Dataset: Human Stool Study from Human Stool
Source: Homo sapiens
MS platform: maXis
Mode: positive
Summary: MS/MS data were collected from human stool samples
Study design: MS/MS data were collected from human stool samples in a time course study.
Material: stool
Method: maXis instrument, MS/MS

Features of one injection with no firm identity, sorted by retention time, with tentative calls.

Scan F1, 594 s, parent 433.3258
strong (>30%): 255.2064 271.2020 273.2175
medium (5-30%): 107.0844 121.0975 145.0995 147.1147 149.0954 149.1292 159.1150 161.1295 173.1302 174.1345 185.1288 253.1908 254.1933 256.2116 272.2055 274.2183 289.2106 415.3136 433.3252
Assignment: C27H45O4+; most likely C27H44O4 as [M+H]+. No structure assigned. This scan alone may not settle the call.
Chance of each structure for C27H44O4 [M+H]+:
  0.32 Gitogenin, CC1CCC2(OC1)OC1CC3C4CCC5CC(O)C(O)CC5(C)C4CCC3(C)C1C2C
  0.05 Rockogenin, CC1CCC2(OC1)OC1CC3C4CCC5CC(O)CCC5(C)C4CC(O)C3(C)C1C2C
  0.04 Chlorogenin, CC1CCC2(OC1)OC1CC3C4CC(O)C5CC(O)CCC5(C)C4CCC3(C)C1C2C
  0.03 5beta-spirostan-1beta,3alpha-diol, CC1CCC2(OC1)OC1CC3C4CCC5CC(O)CC(O)C5(C)C4CCC3(C)C1C2C
  0.56 not listed
Annotated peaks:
  433.3252 precursor
  273.2175 C19H29O+ loss of C8H16O3
  271.2020 C19H27O+ loss of C8H18O3
  173.1302 C13H17+
  159.1150 C12H15+
  149.0954 C10H13O+
  147.1147 C11H15+
  145.0995 C11H13+
  107.0844 C8H11+

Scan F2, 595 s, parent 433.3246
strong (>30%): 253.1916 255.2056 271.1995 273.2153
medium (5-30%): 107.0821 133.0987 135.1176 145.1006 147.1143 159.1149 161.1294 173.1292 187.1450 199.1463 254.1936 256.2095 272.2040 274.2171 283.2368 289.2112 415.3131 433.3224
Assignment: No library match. Formula: undetermined. Precursor loses H2O to 415.3131. Small ions: 145.1006 C11H13+.

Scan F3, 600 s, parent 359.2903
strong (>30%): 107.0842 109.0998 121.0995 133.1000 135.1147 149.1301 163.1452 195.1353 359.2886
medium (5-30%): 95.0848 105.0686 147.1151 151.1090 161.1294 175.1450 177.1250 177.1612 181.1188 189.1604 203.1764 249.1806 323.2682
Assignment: Composition C24H39O2+; not identified further. This scan alone may not settle the call. Much of the strong signal is not assigned to this ion.

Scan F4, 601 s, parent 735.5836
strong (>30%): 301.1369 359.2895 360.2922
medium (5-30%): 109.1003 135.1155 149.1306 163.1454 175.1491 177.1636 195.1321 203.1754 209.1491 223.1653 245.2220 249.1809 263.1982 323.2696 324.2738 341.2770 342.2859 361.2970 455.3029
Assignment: Best ion formula, uncertain: C48H79O5+. This scan alone may not settle the call.
Annotated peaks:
  359.2895 C24H39O2+
  323.2696 C24H35+
  263.1982 C17H27O2+
  177.1636 C13H21+
  149.1306 C11H17+
  135.1155 C10H15+
  109.1003 C8H13+

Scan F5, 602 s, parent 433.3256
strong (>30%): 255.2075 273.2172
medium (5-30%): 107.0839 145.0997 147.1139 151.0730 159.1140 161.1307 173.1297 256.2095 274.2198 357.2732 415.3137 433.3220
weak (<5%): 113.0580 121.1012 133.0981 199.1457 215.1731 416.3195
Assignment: Best ion formula, uncertain: C27H45O4+. This scan alone may not settle the call. Much of the strong signal is not assigned to this ion.

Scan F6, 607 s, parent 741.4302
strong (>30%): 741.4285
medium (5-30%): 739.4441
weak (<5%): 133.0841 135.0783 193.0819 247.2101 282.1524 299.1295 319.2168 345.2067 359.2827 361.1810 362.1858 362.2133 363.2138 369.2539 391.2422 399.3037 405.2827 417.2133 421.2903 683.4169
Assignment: Best ion formula, uncertain: C37H66NaO13+. Another ion of the same compound would help confirm this.

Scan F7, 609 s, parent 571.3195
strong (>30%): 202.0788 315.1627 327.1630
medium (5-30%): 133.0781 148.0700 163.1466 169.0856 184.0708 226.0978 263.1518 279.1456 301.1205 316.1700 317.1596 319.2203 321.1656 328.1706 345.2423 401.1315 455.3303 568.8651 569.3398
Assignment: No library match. Formula: undetermined. Small ions: 163.1466 C12H19+.

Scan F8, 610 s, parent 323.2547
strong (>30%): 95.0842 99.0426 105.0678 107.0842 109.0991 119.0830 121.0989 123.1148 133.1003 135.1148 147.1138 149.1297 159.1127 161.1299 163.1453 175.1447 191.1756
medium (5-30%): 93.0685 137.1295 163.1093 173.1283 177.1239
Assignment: Best ion formula, uncertain: C20H35O3+. This scan alone may not settle the call. Much of the strong signal is not assigned to this ion.
